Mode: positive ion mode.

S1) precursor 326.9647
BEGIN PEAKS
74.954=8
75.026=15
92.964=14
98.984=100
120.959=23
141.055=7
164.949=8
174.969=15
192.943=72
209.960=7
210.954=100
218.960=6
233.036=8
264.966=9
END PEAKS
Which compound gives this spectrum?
Reads as inorganic or metal-containing ion. Observed at 1.6 min.

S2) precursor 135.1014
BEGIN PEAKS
59.049=4
71.013=23
73.065=100 [C4H9O+ loss of C2H6O2]
74.068=5
89.023=8
89.060=24 [C4H9O2+ loss of C2H6O]
99.008=8
107.049=2
117.091=3
118.032=2
END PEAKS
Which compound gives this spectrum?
Likely 2-(2-Ethoxyethoxy)ethanol, CCOCCOCCO (C6H14O3, [M+H]+). Likely class: Organooxygen compounds. Observed at 1.6 min.
Structure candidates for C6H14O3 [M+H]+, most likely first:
  2-(2-Ethoxyethoxy)ethanol, CCOCCOCCO (79%)
  not listed (21%)

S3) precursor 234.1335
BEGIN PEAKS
101.023=29 [C4H5O3+]
101.060=8 [C5H9O2+]
111.044=26 [C6H7O2+]
115.964=17
129.018=17
130.050=8 [C5H8NO3+]
131.000=9
139.003=13
143.000=8
155.070=36 [C8H11O3+ loss of C2H9NO2]
156.981=9
173.081=51 [C8H13O4+ loss of C2H7NO]
199.097=9 [C10H15O4+ loss of H2O + NH3]
217.107=100 [C10H17O5+ loss of NH3]
END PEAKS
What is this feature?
Best ion formula, uncertain: C10H20NO5+. Observed at 1.8 min.

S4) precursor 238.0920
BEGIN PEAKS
60.044=32 [C2H6NO+]
105.033=68 [C7H5O+]
112.039=22 [C5H6NO2+]
113.023=100 [C5H5O3+]
114.055=28 [C5H8NO2+]
125.023=33 [C6H5O3+]
132.065=35 [C5H10NO3+]
142.050=40 [C6H8NO3+ loss of C2H8O4]
163.075=48
167.034=47 [C8H7O4+ loss of H9NO3]
178.071=34 [C6H12NO5+ loss of C2H4O2]
185.044=33 [C8H9O5+ loss of 2 H2O + NH3]
192.087=24 [C7H14NO5+ loss of CH2O2]
196.081=73 [C6H14NO6+ loss of C2H2O]
END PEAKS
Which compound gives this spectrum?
Best ion formula, uncertain: C8H16NO7+. Observed at 1.6 min.
Structure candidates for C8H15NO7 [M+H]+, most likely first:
  N-acetyl-glucosaminic acid, CC(=O)NC(C(=O)O)C(O)C(O)C(O)CO (46%)
  8-Amino-3,8-dideoxy-manno-octulosonate, NCC(O)C1OC(O)(C(=O)O)CC(O)C1O (6%)
  not listed (48%)

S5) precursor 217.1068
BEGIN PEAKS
69.070=13 [C5H9+]
83.049=22 [C5H7O+]
84.044=4
89.060=4
101.060=8 [C5H9O2+]
111.044=53 [C6H7O2+]
111.117=9 [C8H15+]
129.054=4 [C6H9O3+ loss of C4H8O2]
155.070=100 [C8H11O3+ loss of C2H6O2]
156.073=7
173.081=79 [C8H13O4+ loss of C2H4O]
174.084=6
199.095=8 [C10H15O4+ loss of H2O]
217.106=55 [C10H17O5+ (precursor)]
END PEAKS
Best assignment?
[M+H]+ of C10H16O5; best candidate, uncertain: Lactone G (AA-DEG), O=C1CCCCC(=O)OCCOCCO1. Observed at 1.5 min.
Structure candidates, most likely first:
  Lactone G (AA-DEG), O=C1CCCCC(=O)OCCOCCO1 as [M+H]+ (66%)
  bis(2-hydroxyethyl) hexanedioate, O=C(CCCCC(=O)OCCO)OCCO as [M+H-H2O]+ (7%)
  6-[2-(2-hydroxyethoxy)ethoxy]-6-oxohexanoic acid, O=C(O)CCCCC(=O)OCCOCCO as [M+H-H2O]+ (6%)
  not listed (21%)

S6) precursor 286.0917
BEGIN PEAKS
57.034=13 [C3H5O+]
63.000=6
69.033=5 [C4H5O+]
69.070=15 [C5H9+]
85.028=6 [C4H5O2+]
98.984=13
106.029=18 [C6H4NO+]
111.117=5
124.039=100 [C6H6NO2+]
125.000=7
141.018=12 [C6H5O4+]
250.070=6 [C12H12NO5+ loss of 2 H2O]
268.082=6 [C12H14NO6+ loss of H2O]
286.090=29 [C12H16NO7+ (precursor)]
END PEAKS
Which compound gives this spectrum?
Ion C12H16NO7+, likely [M+H]+ of C12H15NO7; structure open. Observed at 1.7 min.
Structure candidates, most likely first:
  Buchananine, O=C(OCC1OC(O)C(O)C(O)C1O)c1cccnc1 as [M+H]+ (20%)
  N-Glucosylnicotinate, O=C(O)c1ccc[n+](C2OC(CO)C(O)C(O)C2O)c1 as [M]+ (4%)
  not listed (76%)

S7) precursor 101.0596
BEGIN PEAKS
55.018=58 [C3H3O+ loss of C2H6O]
55.054=51 [C4H7+ loss of CH2O2]
56.050=3
56.965=12
59.049=17 [C3H7O+ loss of C2H2O]
61.007=4
70.012=4
73.028=100 [C3H5O2+ loss of C2H4]
74.060=5
74.096=12
83.049=49 [C5H7O+ loss of H2O]
83.085=19
85.028=11 [C4H5O2+ loss of CH4]
101.060=32 [C5H9O2+ (precursor)]
END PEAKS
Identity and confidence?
Ion C5H9O2+, likely [M+H]+ of C5H8O2; structure open. This scan alone may not settle the call. Observed at 1.6 min.
Structure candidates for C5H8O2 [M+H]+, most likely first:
  5-valerolactone, O=C1CCCCO1 (18%)
  2(3H)-Furanone, dihydro-3-methyl-, (R)-, CC1CCOC1=O (7%)
  CC1COC(=O)C1 (4%)
  Gamma-Valerolactone, CC1CCC(=O)O1 (3%)
  Tiglic acid, CC=C(C)C(=O)O (3%)
  not listed (65%)

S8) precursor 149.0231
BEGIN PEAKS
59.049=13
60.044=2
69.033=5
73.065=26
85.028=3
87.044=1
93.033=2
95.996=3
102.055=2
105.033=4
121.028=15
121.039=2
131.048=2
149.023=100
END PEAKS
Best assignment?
The ion is C8H5O3+. This scan alone may not settle the call. Observed at 1.5 min.

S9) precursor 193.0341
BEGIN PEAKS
59.049=5 [C3H7O+]
68.997=22 [C3HO2+]
69.033=3
83.013=4 [C4H3O2+]
87.044=4
101.023=6 [C4H5O3+ loss of C2H4O4]
111.008=80 [C5H3O3+ loss of CH6O4]
112.011=4
129.018=94 [C5H5O4+ loss of CH2O2 + H2O]
130.021=5
139.002=100
140.006=6
157.013=10 [C6H5O5+ loss of 2 H2O]
161.060=3
END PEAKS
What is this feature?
[M+H]+ of C6H8O7; a weak lead is Citric acid, O=C(O)CC(O)(CC(=O)O)C(=O)O or something close to it. Likely class: Carboxylic acids and derivatives. Observed at 1.7 min.
Structure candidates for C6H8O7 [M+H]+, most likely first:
  Citric acid, O=C(O)CC(O)(CC(=O)O)C(=O)O (39%)
  2-(dioxiran-3-ylmethyl)-2-hydroxybutanedioic acid, O=C(O)CC(O)(CC1OO1)C(=O)O (8%)
  2-[(3R)-3,5,5-trihydroxy-2-oxooxolan-3-yl]acetic acid, O=C(O)CC1(O)CC(O)(O)OC1=O (5%)
  2-(1-hydroperoxyethenyl)-2-hydroxybutanedioic acid, C=C(OO)C(O)(CC(=O)O)C(=O)O (4%)
  not listed (44%)

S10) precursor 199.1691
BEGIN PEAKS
67.054=7 [C5H7+]
69.033=18 [C4H5O+]
69.070=100 [C5H9+]
74.096=29
81.070=6 [C6H9+]
83.085=7 [C6H11+]
85.028=16 [C4H5O2+]
95.049=6 [C6H7O+]
100.076=6
111.117=39 [C8H15+ loss of C4H8O2]
128.951=11
140.047=18
141.013=13
150.018=12
END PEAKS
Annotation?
Ion C12H23O2+, likely [M+H]+ of C12H22O2; structure open. Observed at 1.5 min.

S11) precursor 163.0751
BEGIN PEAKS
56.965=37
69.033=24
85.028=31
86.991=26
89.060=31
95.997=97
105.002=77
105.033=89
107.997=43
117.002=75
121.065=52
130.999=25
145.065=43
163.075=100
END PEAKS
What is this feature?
Best ion formula, uncertain: C10H11O2+. Much of the strong signal is not assigned to this ion. Observed at 1.5 min.

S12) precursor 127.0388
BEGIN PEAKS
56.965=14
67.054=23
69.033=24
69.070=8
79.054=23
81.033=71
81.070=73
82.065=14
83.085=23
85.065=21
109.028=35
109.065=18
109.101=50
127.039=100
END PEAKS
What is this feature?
The ion is C6H7O3+. Observed at 1.6 min.

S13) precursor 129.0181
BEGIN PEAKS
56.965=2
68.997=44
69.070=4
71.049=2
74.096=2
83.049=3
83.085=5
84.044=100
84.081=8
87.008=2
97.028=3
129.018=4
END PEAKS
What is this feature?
Best ion formula, uncertain: C5H5O4+. Much of the strong signal is not assigned to this ion. Observed at 1.7 min.

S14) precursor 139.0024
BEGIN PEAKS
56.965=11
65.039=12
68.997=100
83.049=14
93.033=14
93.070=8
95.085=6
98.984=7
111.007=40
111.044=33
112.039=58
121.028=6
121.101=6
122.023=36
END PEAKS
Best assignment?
Best ion formula, uncertain: C6H3O4+. Possibly formed in the source. Much of the strong signal is not assigned to this ion. Observed at 1.7 min.

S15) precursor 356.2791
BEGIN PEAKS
69.033=4 [C4H5O+]
85.028=6 [C4H5O2+]
97.028=5 [C5H5O2+]
115.039=4
118.077=18
160.124=4
161.096=100 [C11H13O+]
162.099=4
175.111=4 [C12H15O+]
176.119=32
177.091=45 [C11H13O2+]
234.958=5
249.184=92
250.188=11
END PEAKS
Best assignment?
[M+NH4]+ of C20H34O4; best candidate, uncertain: 1,4-bis(2-tert-butylperoxypropan-2-yl)benzene, CC(C)(C)OOC(C)(C)c1ccc(C(C)(C)OOC(C)(C)C)cc1. Observed at 1.7 min.
Structure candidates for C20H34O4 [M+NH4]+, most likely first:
  1,4-bis(2-tert-butylperoxypropan-2-yl)benzene, CC(C)(C)OOC(C)(C)c1ccc(C(C)(C)OOC(C)(C)C)cc1 (57%)
  not listed (43%)

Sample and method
The study covers: Bacteria, Fungi
MS platform: Q Exactive Plus
Preparation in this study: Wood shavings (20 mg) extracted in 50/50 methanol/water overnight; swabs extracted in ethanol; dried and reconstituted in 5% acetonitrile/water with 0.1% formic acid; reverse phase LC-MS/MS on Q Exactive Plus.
Sample metadata: extract: 50% methanol soak; material: wood shavings extract; method: reverse phase LC-MS/MS, Q Exactive Plus
Study: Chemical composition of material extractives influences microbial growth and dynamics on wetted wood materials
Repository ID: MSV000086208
